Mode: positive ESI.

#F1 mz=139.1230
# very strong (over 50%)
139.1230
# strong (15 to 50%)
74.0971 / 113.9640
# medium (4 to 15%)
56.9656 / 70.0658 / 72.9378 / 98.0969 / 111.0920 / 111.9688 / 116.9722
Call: Best ion formula, uncertain: C8H15N2+. This spectrum alone may not be enough to confirm it. Retention time: 4.8 min.

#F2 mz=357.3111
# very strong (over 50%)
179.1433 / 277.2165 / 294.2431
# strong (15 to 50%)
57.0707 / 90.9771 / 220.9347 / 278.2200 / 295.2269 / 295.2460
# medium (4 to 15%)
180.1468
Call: Best ion formula, uncertain: C20H41N2O3+. Another ion of the same compound would help confirm this. Much of the strong signal is not assigned to this ion. Retention time: 4.8 min.

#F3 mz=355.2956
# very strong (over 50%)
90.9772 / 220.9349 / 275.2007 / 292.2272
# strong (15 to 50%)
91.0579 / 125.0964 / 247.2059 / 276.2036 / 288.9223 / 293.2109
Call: No annotation. Retention time: 4.8 min.

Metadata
Acquired on: Q Exactive
Study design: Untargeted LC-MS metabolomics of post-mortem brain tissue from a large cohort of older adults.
Run details: run type: blank
Study: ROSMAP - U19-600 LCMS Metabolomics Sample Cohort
